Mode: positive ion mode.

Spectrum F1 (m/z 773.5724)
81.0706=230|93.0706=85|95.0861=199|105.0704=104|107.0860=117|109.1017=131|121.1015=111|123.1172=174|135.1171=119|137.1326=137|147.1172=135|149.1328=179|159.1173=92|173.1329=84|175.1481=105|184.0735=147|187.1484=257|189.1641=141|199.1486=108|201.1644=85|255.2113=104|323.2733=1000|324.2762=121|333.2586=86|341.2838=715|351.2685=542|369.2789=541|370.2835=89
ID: Small ions: 173.1329 C13H17+, 159.1173 C12H15+, 149.1328 C11H17+, 147.1172 C11H15+, 137.1326 C10H17+, 135.1171 C10H15+, 123.1172 C9H15+, 121.1015 C9H13+, 109.1017 C8H13+, 107.0860 C8H11+, 105.0704 C8H9+, 95.0861 C7H11+. Eluted at 2880 s.

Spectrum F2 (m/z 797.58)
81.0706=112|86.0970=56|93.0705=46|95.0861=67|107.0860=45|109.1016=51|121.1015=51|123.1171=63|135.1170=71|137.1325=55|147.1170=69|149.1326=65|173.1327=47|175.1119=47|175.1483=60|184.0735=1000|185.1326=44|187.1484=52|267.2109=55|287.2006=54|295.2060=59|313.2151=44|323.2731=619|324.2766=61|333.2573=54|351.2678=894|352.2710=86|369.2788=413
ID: Small ions: 149.1326 C11H17+, 147.1170 C11H15+, 137.1325 C10H17+, 135.1170 C10H15+, 123.1171 C9H15+, 121.1015 C9H13+, 109.1016 C8H13+, 95.0861 C7H11+, 86.0970 C5H12N+. Eluted at 2882 s.

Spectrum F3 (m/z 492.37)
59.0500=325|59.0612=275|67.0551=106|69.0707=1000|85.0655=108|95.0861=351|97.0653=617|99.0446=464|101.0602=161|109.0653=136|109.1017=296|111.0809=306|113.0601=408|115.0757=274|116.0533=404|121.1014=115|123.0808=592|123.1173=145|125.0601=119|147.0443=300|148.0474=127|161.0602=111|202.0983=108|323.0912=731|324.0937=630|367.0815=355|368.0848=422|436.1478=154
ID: Small ions: 125.0601 C7H9O2+, 123.1173 C9H15+, 123.0808 C8H11O+, 121.1014 C9H13+, 115.0757 C6H11O2+, 113.0601 C6H9O2+, 111.0809 C7H11O+, 109.1017 C8H13+, 109.0653 C7H9O+, 101.0602 C5H9O2+, 99.0446 C5H7O2+, 97.0653 C6H9O+, 95.0861 C7H11+. Eluted at 2895 s.

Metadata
Organism or sample type: Aspergillus terreus
Mass spectrometer: Q Exactive
Data set: FAC-MS A terreus
Tags: FAC-MS
